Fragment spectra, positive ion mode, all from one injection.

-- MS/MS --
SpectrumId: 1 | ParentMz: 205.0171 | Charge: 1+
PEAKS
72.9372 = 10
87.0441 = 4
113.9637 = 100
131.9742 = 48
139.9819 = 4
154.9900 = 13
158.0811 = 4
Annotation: Likely inorganic or metal-containing ion. Estimated probability 0.80. RT = 6.4 min

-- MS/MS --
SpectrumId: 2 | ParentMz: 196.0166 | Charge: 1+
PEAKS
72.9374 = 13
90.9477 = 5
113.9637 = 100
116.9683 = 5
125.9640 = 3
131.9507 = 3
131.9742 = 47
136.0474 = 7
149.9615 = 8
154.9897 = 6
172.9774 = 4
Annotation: Likely inorganic or metal-containing ion. Estimated probability 0.80. RT = 6.4 min

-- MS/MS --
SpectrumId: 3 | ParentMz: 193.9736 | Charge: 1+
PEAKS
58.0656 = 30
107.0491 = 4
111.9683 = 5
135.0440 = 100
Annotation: Likely inorganic or metal-containing ion. A better scan would help confirm this. Estimated probability 0.78. RT = 6.4 min

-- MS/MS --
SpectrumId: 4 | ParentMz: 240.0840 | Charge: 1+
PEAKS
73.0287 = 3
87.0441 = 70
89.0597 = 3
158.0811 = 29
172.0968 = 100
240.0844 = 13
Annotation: Ion C9H15NNaO5+, likely [M+Na]+ of C9H15NO5; structure open. Another ion of the same compound would help confirm this. Estimated probability 0.82. RT = 6.4 min.
Peaks: 240.0844 = C9H15NNaO5+ (precursor); 172.0968 = C8H14NO3+ loss of CHNaO2; 158.0811 = C7H12NO3+ loss of C2H3NaO2; 87.0441 = C4H7O2+

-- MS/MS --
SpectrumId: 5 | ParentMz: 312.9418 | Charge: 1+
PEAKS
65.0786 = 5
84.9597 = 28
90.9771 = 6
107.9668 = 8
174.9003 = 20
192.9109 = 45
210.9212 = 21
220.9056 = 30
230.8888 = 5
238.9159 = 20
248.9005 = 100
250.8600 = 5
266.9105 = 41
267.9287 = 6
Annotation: Likely inorganic or metal-containing ion. Estimated probability 0.80. RT = 6.4 min

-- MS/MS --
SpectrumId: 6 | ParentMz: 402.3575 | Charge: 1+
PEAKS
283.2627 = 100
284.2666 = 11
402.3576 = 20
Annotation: Likely 2-hexadecanoyloxyethyl-bis(2-hydroxyethyl)-methylazanium, CCCCCCCCCCCCCCCC(=O)OCC[N+](C)(CCO)CCO or a close isomer (C23H48NO4, [M]+). Estimated probability 0.70. RT = 6.4 min.
Candidates, with the chance of each: 2-hexadecanoyloxyethyl-bis(2-hydroxyethyl)-methylazanium, CCCCCCCCCCCCCCCC(=O)OCC[N+](C)(CCO)CCO as [M]+ 0.70; 2-[2-[2-(methylamino)ethoxy]ethoxy]ethyl hexadecanoate, CCCCCCCCCCCCCCCC(=O)OCCOCCOCCNC as [M+H]+ 0.05; not listed 0.25
Peaks: 402.3576 = C23H48NO4+ (precursor); 283.2627 = C18H35O2+

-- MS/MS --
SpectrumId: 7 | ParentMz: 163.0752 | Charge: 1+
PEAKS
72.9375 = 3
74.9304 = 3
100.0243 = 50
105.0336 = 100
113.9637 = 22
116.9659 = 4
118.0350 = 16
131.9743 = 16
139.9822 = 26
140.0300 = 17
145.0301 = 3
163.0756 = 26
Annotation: The ion is C10H11O2+. Much of the strong signal is not assigned to this ion. RT = 6.5 min

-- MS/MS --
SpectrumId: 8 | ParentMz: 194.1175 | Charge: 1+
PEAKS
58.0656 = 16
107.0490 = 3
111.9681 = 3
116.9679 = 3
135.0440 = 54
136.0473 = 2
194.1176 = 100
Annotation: [M]+ of C11H16NO2; best candidate, uncertain: (4-carboxyphenyl)methyl-trimethylazanium, C[N+](C)(C)Cc1ccc(C(=O)O)cc1. Estimated probability 0.58. RT = 6.5 min.
Candidates for C11H16NO2 [M]+, with the chance of each: (4-carboxyphenyl)methyl-trimethylazanium, C[N+](C)(C)Cc1ccc(C(=O)O)cc1 0.58; (3-carboxyphenyl)methyl-trimethylazanium, C[N+](C)(C)Cc1cccc(C(=O)O)c1 0.06; not listed 0.36
Peaks: 194.1176 = C11H16NO2+ (precursor); 135.0440 = C8H7O2+ loss of C3H9N; 107.0490 = C7H7O+ loss of C4H9NO; 58.0656 = C3H8N+

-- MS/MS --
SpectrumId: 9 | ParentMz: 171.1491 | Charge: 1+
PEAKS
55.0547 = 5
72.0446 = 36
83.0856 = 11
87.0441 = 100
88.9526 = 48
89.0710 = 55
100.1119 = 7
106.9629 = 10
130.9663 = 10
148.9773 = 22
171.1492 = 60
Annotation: Ion C9H19N2O+, likely [M+H]+ of C9H18N2O; structure open. Much of the strong signal is not assigned to this ion. RT = 6.5 min

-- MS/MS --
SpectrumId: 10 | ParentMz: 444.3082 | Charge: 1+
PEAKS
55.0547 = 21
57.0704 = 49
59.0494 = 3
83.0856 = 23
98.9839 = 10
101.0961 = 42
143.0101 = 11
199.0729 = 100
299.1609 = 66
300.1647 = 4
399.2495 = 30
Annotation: Ion C20H47NO7P+, likely [M+NH4]+ of C20H43O7P; structure open. Class: Organic phosphoric acids and derivatives. Estimated probability 0.88. RT = 6.5 min.
Peaks: 399.2495 = C18H40O7P+ loss of C2H7N; 299.1609 = C12H28O6P+; 199.0729 = C6H16O5P+; 143.0101 = C2H8O5P+; 101.0961 = C6H13O+; 98.9839 = H4O4P+; 83.0856 = C6H11+; 57.0704 = C4H9+; 55.0547 = C4H7+

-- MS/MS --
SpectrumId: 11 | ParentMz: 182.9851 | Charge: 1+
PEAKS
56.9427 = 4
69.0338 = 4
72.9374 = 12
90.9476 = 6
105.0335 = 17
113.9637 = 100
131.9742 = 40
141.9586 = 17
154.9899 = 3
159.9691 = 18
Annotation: Likely inorganic or metal-containing ion. Estimated probability 0.80. RT = 6.5 min

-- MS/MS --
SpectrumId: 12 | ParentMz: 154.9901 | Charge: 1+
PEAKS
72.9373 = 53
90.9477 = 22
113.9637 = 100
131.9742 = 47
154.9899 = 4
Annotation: Likely inorganic or metal-containing ion. Estimated probability 0.80. RT = 6.6 min

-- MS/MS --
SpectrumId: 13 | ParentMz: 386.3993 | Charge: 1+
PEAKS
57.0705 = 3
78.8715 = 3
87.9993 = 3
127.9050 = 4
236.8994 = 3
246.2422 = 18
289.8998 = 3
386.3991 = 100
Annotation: The ion is C24H52NO2+. Estimated probability 0.97. RT = 6.6 min.
Candidates, with the chance of each: lignoceric acid, CCCCCCCCCCCCCCCCCCCCCCCC(=O)O as [M+NH4]+ 0.27; Lauryl laurate, CCCCCCCCCCCCOC(=O)CCCCCCCCCCC as [M+NH4]+ 0.06; Ethyl docosanoate, CCCCCCCCCCCCCCCCCCCCCC(=O)OCC as [M+NH4]+ 0.05; 8-methylnonyl tetradecanoate, CCCCCCCCCCCCCC(=O)OCCCCCCCC(C)C as [M+NH4]+ 0.04; 2-[2-(didecylamino)ethoxy]ethanol, CCCCCCCCCCN(CCCCCCCCCC)CCOCCO as [M+H]+ 0.03; not listed 0.55
Peaks: 386.3991 = C24H52NO2+ (precursor); 246.2422 = C14H32NO2+; 57.0705 = C4H9+

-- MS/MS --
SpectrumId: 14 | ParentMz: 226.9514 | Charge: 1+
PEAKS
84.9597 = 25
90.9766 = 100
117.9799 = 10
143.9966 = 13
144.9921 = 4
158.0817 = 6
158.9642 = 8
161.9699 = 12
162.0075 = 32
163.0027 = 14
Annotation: Reads as salt cluster ion (C3HO4F3Na3+). Estimated probability 0.94. RT = 6.6 min

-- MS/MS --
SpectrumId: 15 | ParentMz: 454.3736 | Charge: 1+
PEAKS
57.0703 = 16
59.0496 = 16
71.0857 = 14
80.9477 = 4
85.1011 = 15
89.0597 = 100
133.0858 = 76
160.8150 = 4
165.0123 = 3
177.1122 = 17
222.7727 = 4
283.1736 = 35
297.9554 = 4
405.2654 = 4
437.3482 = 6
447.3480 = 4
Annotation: [M+NH4]+ of C23H48O7; a weak lead is CCCCCCCCCCCOCCOCCOCCOCCOCCOCCO or something close to it. Estimated probability 0.51. RT = 6.6 min.
Candidates for C23H48O7 [M+NH4]+, with the chance of each: CCCCCCCCCCCOCCOCCOCCOCCOCCOCCO 0.51; not listed 0.49
Peaks: 437.3482 = C23H49O7+ loss of NH3; 177.1122 = C8H17O4+; 133.0858 = C6H13O3+; 89.0597 = C4H9O2+; 85.1011 = C6H13+; 71.0857 = C5H11+; 59.0496 = C3H7O+; 57.0703 = C4H9+

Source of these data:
MS platform: Q Exactive
Run type: blank
Title: SEED - Fpr1
MassIVE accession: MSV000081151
